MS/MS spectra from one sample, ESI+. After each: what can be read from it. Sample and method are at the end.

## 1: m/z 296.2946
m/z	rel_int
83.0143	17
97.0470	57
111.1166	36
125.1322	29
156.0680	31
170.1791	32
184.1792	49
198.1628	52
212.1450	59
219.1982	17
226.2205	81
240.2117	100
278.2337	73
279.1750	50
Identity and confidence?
Tentative composition C19H38NO+. A better scan would help confirm this. Some main peaks are unassigned, so the spectrum may be mixed. Retention time: 1790 s.

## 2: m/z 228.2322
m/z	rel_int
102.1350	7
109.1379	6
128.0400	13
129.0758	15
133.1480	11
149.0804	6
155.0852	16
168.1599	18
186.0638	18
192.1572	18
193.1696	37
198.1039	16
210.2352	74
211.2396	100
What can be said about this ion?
Tentative composition C14H30NO+. A better scan would help confirm this. Some main peaks are unassigned, so the spectrum may be mixed. Retention time: 1791 s.

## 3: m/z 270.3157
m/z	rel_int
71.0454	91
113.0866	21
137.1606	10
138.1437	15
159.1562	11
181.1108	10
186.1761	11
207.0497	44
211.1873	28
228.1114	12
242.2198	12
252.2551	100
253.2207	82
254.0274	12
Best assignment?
Tentative composition C18H40N+. Some main peaks are unassigned, so the spectrum may be mixed. Retention time: 1794 s.

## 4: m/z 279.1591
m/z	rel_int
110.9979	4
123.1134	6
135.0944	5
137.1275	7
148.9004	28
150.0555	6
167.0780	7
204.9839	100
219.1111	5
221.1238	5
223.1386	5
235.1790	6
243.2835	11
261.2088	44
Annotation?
Ion formula C16H23O4+; adduct and structure open. A better scan would help confirm this. Some main peaks are unassigned, so the spectrum may be mixed. Retention time: 1796 s.

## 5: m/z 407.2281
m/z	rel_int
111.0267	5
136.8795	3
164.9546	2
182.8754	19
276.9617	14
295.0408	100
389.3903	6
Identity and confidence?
Ion formula C20H39O4S2+; adduct and structure open. A better scan would help confirm this. Some main peaks are unassigned, so the spectrum may be mixed. Retention time: 1798 s.

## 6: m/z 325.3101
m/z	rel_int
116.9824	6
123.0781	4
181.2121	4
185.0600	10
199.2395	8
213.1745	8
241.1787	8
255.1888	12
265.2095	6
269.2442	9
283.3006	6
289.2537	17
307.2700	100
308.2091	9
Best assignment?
Tentative composition C21H41O2+. A better scan would help confirm this. Some main peaks are unassigned, so the spectrum may be mixed. Retention time: 1799 s.

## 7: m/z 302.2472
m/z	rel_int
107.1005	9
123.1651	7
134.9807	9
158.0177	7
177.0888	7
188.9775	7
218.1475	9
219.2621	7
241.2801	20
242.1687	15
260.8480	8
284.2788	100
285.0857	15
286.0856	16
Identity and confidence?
Tentative composition C20H32NO+. Retention time: 1808 s.

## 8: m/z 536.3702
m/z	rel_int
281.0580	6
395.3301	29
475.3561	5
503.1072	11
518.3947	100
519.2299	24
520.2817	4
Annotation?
Ion formula C27H55NO7P+; adduct and structure open. A better scan would help confirm this. Some main peaks are unassigned, so the spectrum may be mixed. Retention time: 1809 s.

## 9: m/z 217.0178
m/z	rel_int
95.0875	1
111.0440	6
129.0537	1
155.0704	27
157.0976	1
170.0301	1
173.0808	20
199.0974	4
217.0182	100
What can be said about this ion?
Small ions: 111.0440 C6H7O2+. Retention time: 1813 s.

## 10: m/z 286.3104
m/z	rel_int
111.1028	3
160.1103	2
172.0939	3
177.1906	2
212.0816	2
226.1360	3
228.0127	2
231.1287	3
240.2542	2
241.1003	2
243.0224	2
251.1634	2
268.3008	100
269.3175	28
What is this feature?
Neutral losses: H2O to 268.3008. Tentative composition C18H40NO+. Estimated probability 0.81. Retention time: 1821 s.

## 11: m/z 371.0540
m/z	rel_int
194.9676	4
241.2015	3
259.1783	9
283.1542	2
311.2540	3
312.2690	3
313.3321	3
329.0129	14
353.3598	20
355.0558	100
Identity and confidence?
Likely metal adduct ion. A better scan would help confirm this. Estimated probability 0.76. Retention time: 1826 s.

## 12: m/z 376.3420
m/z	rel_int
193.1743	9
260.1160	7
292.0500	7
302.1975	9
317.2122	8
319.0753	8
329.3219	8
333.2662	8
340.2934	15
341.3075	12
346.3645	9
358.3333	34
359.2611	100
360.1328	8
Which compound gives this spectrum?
Tentative composition C21H46NO4+. Retention time: 1832 s.

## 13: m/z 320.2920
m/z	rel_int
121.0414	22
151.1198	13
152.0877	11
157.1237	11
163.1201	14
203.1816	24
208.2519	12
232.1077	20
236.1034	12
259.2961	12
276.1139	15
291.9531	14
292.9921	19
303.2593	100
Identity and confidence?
Tentative composition C19H39NNaO+. This ion alone may not settle the call. Retention time: 1835 s.

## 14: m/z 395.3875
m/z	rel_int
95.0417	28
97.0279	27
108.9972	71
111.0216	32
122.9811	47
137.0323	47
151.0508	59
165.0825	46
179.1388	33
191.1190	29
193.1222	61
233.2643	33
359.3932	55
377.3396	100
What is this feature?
Ion formula C26H51O2+; adduct and structure open. A better scan would help confirm this. Some main peaks are unassigned, so the spectrum may be mixed. Retention time: 1842 s.

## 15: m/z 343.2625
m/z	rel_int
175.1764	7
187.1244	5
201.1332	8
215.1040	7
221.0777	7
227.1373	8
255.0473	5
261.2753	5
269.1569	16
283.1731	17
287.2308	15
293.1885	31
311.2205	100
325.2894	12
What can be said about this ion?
Ion formula C23H35O2+; adduct and structure open. A better scan would help confirm this. Some main peaks are unassigned, so the spectrum may be mixed. Retention time: 1845 s.

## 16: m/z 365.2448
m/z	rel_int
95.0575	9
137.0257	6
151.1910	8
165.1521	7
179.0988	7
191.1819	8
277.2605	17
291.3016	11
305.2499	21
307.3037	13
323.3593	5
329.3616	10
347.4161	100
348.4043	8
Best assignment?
Ion formula C23H34NaO2+; adduct and structure open. This ion alone may not settle the call. Retention time: 1853 s.

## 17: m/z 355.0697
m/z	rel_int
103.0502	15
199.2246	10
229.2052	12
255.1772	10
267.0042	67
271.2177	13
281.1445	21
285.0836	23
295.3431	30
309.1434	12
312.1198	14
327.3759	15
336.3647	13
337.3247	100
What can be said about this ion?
Likely siloxane background ion. A better scan would help confirm this. Estimated probability 0.93. Retention time: 1855 s.

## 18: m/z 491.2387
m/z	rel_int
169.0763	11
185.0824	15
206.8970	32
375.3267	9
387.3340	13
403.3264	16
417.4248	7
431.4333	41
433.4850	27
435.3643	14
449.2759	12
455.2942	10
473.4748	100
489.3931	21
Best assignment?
Tentative composition C25H35N2O8+. A better scan would help confirm this. Some main peaks are unassigned, so the spectrum may be mixed. Retention time: 1858 s.

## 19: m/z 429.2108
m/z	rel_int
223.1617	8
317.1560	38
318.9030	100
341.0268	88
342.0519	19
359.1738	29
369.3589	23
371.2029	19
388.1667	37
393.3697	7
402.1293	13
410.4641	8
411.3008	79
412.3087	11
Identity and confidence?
Tentative composition C20H38NaO4S2+. This ion alone may not settle the call. Some main peaks are unassigned, so the spectrum may be mixed. Retention time: 1859 s.

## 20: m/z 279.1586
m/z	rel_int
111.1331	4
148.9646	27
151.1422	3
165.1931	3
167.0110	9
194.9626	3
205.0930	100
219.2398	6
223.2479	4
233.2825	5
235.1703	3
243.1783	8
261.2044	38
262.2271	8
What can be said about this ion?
Tentative composition C16H23O4+. A better scan would help confirm this. Some main peaks are unassigned, so the spectrum may be mixed. Retention time: 1863 s.

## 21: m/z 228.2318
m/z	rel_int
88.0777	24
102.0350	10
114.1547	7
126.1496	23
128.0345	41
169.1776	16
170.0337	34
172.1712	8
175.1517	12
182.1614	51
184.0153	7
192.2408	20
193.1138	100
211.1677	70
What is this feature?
Tentative composition C14H30NO+. A better scan would help confirm this. Some main peaks are unassigned, so the spectrum may be mixed. Retention time: 1866 s.

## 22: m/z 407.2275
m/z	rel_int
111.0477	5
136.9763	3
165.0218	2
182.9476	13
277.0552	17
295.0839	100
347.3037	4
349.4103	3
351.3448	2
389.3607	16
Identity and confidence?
Ion formula C20H39O4S2+; adduct and structure open. A better scan would help confirm this. Some main peaks are unassigned, so the spectrum may be mixed. Retention time: 1867 s.

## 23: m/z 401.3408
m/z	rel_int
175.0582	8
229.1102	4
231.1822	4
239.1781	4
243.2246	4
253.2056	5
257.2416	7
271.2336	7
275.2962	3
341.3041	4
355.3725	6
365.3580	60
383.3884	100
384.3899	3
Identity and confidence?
Ion formula C27H45O2+; adduct and structure open. A better scan would help confirm this. Some main peaks are unassigned, so the spectrum may be mixed. Retention time: 1870 s.

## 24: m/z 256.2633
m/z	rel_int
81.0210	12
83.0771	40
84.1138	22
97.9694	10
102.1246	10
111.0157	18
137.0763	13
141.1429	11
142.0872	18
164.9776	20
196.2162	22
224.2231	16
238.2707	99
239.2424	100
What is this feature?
Not annotated. Retention time: 1880 s.

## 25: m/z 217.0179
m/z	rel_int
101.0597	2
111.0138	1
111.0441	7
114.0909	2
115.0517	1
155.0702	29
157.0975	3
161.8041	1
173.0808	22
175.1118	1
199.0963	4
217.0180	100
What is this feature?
Small ions: 111.0441 C6H7O2+. Retention time: 1880 s.

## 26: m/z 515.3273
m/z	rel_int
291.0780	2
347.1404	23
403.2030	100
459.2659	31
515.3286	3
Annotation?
Neutral losses: C4H8 to 459.2659. Ion C31H48O4P+, likely [M+H]+ of C31H47O4P; structure open. Estimated probability 0.85. Retention time: 1882 s.

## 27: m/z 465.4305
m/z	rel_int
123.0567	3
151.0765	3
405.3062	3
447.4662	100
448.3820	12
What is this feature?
Ion formula C30H57O3+; adduct and structure open. A better scan would help confirm this. Some main peaks are unassigned, so the spectrum may be mixed. Retention time: 1885 s.

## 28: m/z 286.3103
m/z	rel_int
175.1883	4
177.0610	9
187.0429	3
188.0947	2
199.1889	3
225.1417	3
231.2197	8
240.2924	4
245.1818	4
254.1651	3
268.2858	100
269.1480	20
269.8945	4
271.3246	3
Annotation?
Tentative composition C18H40NO+. Some main peaks are unassigned, so the spectrum may be mixed. Retention time: 1891 s.

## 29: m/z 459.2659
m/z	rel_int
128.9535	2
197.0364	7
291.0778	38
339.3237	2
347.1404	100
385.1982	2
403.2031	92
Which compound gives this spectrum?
Neutral losses: C4H8 to 403.2031. Tentative composition C27H40O4P+. Estimated probability 0.54. Retention time: 1893 s.

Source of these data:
Source: Homo sapiens
MS platform: LTQ Orbitrap Velos
Preparation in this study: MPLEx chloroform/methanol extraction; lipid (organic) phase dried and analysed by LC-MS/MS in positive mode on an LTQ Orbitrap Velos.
Material: Calu-3 2B4 cells
Treatment: mock infection
Time: 0 hours
Method: lipidomics, positive mode
Project: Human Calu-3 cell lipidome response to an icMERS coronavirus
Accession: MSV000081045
